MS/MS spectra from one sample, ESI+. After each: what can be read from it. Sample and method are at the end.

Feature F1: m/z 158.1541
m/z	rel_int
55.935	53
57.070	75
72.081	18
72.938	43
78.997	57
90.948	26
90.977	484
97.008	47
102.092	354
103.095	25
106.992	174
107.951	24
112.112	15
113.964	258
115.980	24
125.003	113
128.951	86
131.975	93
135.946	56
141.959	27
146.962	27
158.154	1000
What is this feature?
Composition C9H20NO+; not identified further. This scan alone may not settle the call. Elutes at 4.1 min.

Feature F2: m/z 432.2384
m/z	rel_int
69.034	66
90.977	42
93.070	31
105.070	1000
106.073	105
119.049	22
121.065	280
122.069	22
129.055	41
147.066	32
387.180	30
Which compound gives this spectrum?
Best ion formula, uncertain: C24H34NO6+. Elutes at 4.4 min.
Fragment ions: 69.034 C4H5O+; 105.070 C8H9+; 121.065 C8H9O+; 129.055 C6H9O3+

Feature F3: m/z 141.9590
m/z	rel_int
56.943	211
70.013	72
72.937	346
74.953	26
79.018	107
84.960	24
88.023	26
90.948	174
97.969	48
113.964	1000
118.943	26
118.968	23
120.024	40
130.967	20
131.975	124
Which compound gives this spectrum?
Likely inorganic or metal-containing ion. Elutes at 4.2 min.

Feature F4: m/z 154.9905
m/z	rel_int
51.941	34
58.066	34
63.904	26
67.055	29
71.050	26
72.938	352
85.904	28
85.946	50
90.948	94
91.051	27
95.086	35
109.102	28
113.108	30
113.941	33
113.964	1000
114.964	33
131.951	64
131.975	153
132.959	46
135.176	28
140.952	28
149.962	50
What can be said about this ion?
Likely inorganic or metal-containing ion. Elutes at 4.1 min.

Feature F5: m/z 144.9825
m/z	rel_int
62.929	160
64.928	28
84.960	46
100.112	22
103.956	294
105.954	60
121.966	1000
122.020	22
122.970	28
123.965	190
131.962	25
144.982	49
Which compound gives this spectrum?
Likely inorganic or metal-containing ion. Elutes at 4.2 min.

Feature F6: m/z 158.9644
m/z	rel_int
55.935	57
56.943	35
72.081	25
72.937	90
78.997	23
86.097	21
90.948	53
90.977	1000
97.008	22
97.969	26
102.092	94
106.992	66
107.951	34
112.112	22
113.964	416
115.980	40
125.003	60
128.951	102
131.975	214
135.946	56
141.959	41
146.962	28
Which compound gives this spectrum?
Likely inorganic or metal-containing ion. Elutes at 4.4 min.

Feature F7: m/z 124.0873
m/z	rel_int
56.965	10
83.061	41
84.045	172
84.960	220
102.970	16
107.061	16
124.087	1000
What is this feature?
Best ion formula, uncertain: C6H10N3+. This spectrum alone may not be enough to confirm it. Elutes at 4.4 min.

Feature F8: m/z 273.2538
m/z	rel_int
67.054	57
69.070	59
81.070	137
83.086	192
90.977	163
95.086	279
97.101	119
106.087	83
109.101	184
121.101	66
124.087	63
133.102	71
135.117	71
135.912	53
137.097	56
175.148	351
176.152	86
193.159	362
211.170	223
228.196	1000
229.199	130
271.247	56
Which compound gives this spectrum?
Best ion formula, uncertain: C15H33N2O2+. This scan alone may not settle the call. Elutes at 4.2 min.
Fragment ions: 67.054 C5H7+; 69.070 C5H9+; 81.070 C6H9+ (C9H24N2O2 lost); 83.086 C6H11+ (C9H22N2O2 lost); 95.086 C7H11+ (C8H22N2O2 lost); 97.101 C7H13+ (C8H20N2O2 lost); 106.087 C4H12NO2+ (C11H21N lost); 109.101 C8H13+ (C7H20N2O2 lost); 121.101 C9H13+ (C6H20N2O2 lost); 133.102 C10H13+ (C5H20N2O2 lost); 135.117 C10H15+ (C5H18N2O2 lost); 137.097 C9H13O+ (C6H20N2O lost); 228.196 C13H26NO2+ (C2H7N lost)

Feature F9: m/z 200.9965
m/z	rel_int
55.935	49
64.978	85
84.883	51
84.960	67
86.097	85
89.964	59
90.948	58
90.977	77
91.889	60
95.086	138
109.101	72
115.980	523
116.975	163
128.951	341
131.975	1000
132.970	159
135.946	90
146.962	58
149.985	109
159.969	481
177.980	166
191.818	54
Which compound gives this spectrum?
Likely inorganic or metal-containing ion. Elutes at 4.5 min.

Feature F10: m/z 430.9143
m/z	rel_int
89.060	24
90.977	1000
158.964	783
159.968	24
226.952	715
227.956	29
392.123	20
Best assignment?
Likely salt cluster ion: C6H6O12Na7+. Elutes at 4.5 min.

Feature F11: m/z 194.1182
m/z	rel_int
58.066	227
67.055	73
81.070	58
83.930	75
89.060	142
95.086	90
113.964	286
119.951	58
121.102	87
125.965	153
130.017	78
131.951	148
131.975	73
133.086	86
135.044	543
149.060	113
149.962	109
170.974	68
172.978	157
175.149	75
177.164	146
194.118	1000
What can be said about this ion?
C11H16NO2+; most likely C11H15NO2 as [M+H]+. No structure assigned. Elutes at 4.1 min.

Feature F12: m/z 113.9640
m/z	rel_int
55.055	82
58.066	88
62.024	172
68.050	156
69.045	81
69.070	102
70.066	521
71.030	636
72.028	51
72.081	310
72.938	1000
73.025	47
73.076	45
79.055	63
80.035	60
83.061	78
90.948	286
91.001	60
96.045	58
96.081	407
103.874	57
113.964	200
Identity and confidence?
Likely iron adduct ion: FeC2H4NO+. This scan alone may not settle the call. Elutes at 4.3 min.

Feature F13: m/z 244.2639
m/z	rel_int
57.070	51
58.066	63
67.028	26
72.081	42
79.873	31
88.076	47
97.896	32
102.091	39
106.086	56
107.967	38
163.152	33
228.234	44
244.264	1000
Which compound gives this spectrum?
C15H34NO+; most likely C15H33NO as [M+H]+. No structure assigned. Elutes at 4.5 min.
Candidates for C15H33NO [M+H]+, with the chance of each: laurixamine, CCCCCCCCCCCCOCCCN (0.13); 3-(dihexylamino)propan-1-ol, CCCCCCN(CCCO)CCCCCC (0.06); something else (0.81)
Fragment ions: 57.070 C4H9+ (C11H25NO lost); 58.066 C3H8N+ (C12H26O lost); 72.081 C4H10N+ (C11H24O lost); 88.076 C4H10NO+ (C11H24 lost); 102.091 C5H12NO+ (C10H22 lost); 228.234 C14H30NO+ (CH4 lost); 244.264 C15H34NO+ precursor

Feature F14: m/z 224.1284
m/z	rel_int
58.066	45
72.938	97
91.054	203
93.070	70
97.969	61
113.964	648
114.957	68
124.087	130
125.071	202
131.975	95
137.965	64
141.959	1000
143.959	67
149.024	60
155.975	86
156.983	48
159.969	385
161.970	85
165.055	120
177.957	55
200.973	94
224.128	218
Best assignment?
Best ion formula, uncertain: C12H18NO3+. This spectrum alone may not be enough to confirm it. Some main peaks are unassigned, so the spectrum may be mixed. Elutes at 4.5 min.

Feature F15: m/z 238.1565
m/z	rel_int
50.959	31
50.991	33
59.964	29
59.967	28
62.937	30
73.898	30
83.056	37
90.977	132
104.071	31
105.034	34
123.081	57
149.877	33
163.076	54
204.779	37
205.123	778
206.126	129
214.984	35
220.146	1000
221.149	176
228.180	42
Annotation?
Tentative formulas, best first: C10H25NO3P+ 0.81. Top candidate: [M+H]+ of C10H24NO3P. Losses from the precursor: H2O to 220.146. Low-mass fragments fit 123.081 C8H11O+. Elutes at 4.4 min.

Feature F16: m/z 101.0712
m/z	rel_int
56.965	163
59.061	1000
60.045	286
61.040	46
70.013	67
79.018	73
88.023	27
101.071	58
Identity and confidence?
C4H9N2O+; most likely C4H8N2O as [M+H]+. No structure assigned. Elutes at 4.4 min.
Candidates for C4H8N2O [M+H]+, with the chance of each: N-(1-aminoethenyl)acetamide, C=C(N)NC(C)=O (0.19); N-(methyliminomethyl)acetamide, CN=CNC(C)=O (0.07); something else (0.74)
Fragment ions: 59.061 C2H7N2+ (C2H2O lost); 60.045 C2H6NO+ (C2H3N lost); 101.071 C4H9N2O+ precursor

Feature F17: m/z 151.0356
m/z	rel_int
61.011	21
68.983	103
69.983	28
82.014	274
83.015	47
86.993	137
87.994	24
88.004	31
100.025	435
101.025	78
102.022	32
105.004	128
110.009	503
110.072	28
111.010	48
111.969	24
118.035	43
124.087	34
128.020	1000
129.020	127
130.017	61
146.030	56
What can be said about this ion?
Likely magnesium adduct ion: MgC5H7N2O2+. Elutes at 4.4 min.

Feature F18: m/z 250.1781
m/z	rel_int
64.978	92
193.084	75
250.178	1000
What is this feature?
Composition C13H25NNaO2+; not identified further. Another ion of the same compound would help confirm this. Elutes at 4.5 min.

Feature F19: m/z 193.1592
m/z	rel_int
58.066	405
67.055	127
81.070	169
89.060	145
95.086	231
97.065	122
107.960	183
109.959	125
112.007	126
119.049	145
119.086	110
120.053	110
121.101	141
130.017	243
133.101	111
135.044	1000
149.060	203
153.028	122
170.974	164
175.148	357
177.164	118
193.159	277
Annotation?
Composition C13H21O+; not identified further. This scan alone may not settle the call. Some main peaks are unassigned, so the spectrum may be mixed. Elutes at 4.1 min.

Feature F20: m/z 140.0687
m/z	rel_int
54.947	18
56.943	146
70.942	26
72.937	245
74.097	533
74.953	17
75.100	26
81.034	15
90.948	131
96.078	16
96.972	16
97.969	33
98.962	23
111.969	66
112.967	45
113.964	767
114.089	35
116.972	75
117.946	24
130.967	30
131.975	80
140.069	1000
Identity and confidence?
Likely inorganic or metal-containing ion. This scan alone may not settle the call. Elutes at 4.5 min.

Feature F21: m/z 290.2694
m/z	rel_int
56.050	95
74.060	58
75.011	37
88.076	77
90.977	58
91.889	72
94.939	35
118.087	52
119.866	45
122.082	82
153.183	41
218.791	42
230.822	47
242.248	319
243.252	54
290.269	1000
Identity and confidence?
C16H36NO3+; most likely C16H35NO3 as [M+H]+. No structure assigned. Elutes at 4.4 min.
Candidates for C16H35NO3 [M+H]+, with the chance of each: N,N-bis(2-hydroxyethyl)dodecan-1-amine oxide, CCCCCCCCCCCC[N+]([O-])(CCO)CCO (0.49); something else (0.51)
Fragment ions: 56.050 C3H6N+; 74.060 C3H8NO+; 88.076 C4H10NO+; 118.087 C5H12NO2+ (C11H24O lost); 122.082 C4H12NO3+ (C12H24 lost); 242.248 C15H32NO+ (CH4O2 lost); 290.269 C16H36NO3+ precursor

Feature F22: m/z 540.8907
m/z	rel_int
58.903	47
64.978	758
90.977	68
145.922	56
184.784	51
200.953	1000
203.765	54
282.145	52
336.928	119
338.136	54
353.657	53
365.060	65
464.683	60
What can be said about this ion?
Likely inorganic or metal-containing ion. Elutes at 4.1 min.

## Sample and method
Acquired on: Q Exactive
Run type: blank
Method: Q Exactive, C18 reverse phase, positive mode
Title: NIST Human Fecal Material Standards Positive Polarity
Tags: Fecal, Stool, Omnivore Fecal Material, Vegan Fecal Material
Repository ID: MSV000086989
